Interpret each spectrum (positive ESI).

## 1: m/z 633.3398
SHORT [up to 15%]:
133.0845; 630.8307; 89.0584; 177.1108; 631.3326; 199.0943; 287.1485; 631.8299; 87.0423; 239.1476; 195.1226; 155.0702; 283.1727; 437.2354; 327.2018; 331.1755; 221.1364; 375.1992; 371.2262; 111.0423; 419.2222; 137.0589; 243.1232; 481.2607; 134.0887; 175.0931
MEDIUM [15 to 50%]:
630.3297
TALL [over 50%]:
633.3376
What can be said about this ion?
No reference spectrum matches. Formula: undetermined. Low-mass fragments fit 89.0584 C4H9O2+, 87.0423 C4H7O2+. Observed at 3.9 min.

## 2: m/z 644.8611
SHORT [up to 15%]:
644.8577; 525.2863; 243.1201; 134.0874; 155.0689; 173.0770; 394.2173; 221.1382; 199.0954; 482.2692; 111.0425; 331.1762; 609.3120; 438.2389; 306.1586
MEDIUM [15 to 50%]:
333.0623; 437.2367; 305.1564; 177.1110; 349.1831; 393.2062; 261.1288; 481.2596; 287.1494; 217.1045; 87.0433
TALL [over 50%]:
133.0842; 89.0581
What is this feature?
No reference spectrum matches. Formula: undetermined. Low-mass fragments fit 89.0581 C4H9O2+, 87.0433 C4H7O2+. Observed at 3.9 min.

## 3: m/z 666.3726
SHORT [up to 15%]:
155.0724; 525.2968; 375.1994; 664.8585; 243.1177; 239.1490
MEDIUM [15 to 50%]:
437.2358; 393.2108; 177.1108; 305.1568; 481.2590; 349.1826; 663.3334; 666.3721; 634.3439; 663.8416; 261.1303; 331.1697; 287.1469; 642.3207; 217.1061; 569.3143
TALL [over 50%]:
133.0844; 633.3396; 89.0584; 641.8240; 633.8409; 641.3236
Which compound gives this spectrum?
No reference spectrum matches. Formula: undetermined. Low-mass fragments fit 89.0584 C4H9O2+. Observed at 3.9 min.

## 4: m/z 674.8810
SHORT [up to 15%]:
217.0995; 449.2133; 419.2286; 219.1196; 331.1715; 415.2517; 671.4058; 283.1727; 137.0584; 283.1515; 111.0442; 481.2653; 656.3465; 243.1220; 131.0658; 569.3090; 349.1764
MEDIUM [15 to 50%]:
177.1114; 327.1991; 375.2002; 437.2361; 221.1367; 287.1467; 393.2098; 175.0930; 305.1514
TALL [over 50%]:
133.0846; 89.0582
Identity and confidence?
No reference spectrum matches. Formula: undetermined. Low-mass fragments fit 111.0442 C6H7O2+, 89.0582 C4H9O2+. Observed at 3.9 min.

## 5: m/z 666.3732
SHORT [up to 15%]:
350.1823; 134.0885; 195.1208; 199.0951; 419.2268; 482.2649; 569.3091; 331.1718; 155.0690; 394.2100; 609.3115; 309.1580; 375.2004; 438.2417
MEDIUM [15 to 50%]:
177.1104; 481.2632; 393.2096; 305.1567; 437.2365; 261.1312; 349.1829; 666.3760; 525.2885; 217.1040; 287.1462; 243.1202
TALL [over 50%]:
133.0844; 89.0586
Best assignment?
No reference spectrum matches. Formula: undetermined. Low-mass fragments fit 89.0586 C4H9O2+. Observed at 3.9 min.

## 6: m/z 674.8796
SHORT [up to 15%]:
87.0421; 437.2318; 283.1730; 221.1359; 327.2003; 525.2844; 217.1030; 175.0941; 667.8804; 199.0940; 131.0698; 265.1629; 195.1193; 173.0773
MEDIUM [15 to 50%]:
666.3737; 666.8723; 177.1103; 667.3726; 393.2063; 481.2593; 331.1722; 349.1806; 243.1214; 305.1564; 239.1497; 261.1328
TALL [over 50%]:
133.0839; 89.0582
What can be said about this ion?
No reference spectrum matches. Formula: undetermined. Low-mass fragments fit 89.0582 C4H9O2+, 87.0421 C4H7O2+. Observed at 3.9 min.

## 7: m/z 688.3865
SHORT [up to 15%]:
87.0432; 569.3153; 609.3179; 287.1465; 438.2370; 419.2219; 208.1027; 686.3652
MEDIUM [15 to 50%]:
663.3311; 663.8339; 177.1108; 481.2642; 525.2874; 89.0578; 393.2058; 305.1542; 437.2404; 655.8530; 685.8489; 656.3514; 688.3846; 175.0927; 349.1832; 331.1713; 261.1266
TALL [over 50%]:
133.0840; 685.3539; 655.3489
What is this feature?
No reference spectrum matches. Formula: undetermined. Low-mass fragments fit 89.0578 C4H9O2+, 87.0432 C4H7O2+. Observed at 3.9 min.

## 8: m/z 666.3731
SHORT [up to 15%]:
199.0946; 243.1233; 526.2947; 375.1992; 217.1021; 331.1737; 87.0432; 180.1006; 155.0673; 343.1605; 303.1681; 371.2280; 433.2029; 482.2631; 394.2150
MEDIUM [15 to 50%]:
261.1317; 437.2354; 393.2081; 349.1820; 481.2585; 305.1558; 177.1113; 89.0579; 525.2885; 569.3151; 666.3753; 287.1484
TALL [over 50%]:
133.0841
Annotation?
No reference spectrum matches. Formula: undetermined. Low-mass fragments fit 89.0579 C4H9O2+, 87.0432 C4H7O2+. Observed at 3.9 min.

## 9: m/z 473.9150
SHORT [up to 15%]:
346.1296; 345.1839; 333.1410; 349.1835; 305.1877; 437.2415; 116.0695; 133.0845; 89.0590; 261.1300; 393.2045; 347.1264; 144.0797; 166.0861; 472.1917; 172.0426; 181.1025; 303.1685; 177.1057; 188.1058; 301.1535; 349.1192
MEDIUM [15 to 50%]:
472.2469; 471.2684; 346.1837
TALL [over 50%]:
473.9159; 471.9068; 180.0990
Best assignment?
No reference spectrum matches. Formula: undetermined. Low-mass fragments fit 144.0797 C10H10N+, 116.0695 C5H10NO2+, 89.0590 C4H9O2+. Observed at 3.9 min.

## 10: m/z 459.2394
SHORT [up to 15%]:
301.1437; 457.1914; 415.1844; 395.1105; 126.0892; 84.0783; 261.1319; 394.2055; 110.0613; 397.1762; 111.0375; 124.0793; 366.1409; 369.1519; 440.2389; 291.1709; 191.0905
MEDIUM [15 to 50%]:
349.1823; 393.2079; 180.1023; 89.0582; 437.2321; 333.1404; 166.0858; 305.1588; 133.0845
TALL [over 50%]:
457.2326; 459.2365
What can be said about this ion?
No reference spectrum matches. Formula: undetermined. Low-mass fragments fit 89.0582 C4H9O2+, 84.0783 C5H10N+. Observed at 4.0 min.

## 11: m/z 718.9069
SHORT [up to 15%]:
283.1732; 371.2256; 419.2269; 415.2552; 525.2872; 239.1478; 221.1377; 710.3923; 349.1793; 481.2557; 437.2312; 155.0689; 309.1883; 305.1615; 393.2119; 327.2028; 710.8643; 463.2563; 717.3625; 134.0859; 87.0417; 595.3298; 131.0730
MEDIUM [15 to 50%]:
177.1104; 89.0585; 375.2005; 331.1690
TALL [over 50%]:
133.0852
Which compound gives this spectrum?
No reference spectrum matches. Formula: undetermined. Low-mass fragments fit 89.0585 C4H9O2+, 87.0417 C4H7O2+. Observed at 4.0 min.

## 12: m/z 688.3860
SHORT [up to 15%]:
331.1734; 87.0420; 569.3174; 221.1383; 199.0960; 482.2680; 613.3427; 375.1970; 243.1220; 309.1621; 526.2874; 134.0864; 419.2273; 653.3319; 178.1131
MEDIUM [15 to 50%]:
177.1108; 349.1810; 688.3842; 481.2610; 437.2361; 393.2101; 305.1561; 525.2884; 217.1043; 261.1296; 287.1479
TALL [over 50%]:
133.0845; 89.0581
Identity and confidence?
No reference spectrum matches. Formula candidates: C34H58NO13+, score 0.17. Low-mass fragments fit 89.0581 C4H9O2+, 87.0420 C4H7O2+. Observed at 4.0 min.

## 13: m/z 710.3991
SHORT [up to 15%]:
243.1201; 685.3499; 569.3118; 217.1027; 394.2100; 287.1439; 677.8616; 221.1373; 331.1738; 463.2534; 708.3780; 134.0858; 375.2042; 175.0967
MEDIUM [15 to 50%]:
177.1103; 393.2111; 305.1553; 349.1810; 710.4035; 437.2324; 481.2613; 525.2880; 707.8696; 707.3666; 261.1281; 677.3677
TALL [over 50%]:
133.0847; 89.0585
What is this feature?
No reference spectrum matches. Formula: undetermined. Low-mass fragments fit 89.0585 C4H9O2+. Observed at 4.0 min.

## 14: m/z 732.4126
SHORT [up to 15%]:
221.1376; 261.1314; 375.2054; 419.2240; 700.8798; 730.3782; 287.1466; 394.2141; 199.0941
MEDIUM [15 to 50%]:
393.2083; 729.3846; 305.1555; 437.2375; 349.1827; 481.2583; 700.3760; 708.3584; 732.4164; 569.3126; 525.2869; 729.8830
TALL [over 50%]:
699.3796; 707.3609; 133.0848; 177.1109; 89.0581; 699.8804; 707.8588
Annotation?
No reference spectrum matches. Formula: undetermined. Low-mass fragments fit 89.0581 C4H9O2+. Observed at 4.0 min.

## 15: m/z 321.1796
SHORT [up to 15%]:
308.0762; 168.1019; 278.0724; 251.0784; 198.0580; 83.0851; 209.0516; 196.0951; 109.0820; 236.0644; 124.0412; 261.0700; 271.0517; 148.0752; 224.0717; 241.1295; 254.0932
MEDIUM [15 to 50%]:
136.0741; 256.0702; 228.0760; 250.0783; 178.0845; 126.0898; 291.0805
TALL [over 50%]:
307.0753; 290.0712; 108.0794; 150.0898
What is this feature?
C17H25N2O4+; most likely C17H24N2O4 as [M+H]+. No structure assigned. Much of the strong signal is not assigned to this ion. Observed at 4.0 min.

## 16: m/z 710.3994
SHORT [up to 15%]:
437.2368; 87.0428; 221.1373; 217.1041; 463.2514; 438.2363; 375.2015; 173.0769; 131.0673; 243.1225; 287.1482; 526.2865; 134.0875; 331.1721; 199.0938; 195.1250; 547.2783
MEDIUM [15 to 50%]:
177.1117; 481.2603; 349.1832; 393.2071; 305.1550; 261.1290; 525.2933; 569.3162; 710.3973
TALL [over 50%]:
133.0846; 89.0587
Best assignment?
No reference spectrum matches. Formula: undetermined. Low-mass fragments fit 89.0587 C4H9O2+, 87.0428 C4H7O2+. Observed at 4.0 min.

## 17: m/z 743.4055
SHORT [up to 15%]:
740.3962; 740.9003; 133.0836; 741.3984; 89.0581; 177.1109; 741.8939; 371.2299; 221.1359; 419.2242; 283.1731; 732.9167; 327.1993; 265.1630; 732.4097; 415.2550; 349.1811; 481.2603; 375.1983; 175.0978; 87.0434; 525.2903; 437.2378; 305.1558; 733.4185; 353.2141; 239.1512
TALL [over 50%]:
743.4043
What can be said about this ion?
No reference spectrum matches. Formula: undetermined. Low-mass fragments fit 89.0581 C4H9O2+, 87.0434 C4H7O2+. Observed at 4.0 min.

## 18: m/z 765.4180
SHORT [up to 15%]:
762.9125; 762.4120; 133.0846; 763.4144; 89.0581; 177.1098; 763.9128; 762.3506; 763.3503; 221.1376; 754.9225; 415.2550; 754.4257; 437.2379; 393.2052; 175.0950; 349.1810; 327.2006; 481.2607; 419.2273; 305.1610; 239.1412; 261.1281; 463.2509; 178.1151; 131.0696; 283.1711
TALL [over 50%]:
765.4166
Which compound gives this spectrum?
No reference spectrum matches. Formula: undetermined. Low-mass fragments fit 89.0581 C4H9O2+. Observed at 4.0 min.

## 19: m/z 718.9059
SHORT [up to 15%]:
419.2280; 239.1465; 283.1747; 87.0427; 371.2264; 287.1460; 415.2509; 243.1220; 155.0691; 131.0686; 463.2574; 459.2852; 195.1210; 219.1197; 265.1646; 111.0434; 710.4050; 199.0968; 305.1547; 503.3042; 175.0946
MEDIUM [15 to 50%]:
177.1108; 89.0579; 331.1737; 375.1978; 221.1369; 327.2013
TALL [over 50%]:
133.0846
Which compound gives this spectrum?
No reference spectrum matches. Formula: undetermined. Low-mass fragments fit 89.0579 C4H9O2+, 87.0427 C4H7O2+. Observed at 4.0 min.

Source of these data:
Organism or sample type: Homo sapiens
Mass spectrometer: maXis
Preparation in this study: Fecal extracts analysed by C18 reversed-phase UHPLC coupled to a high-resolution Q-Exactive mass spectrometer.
Clinical group: Crohn's disease
Material: feces
Title: IBD Severity Part 2 Human Samples
Accession: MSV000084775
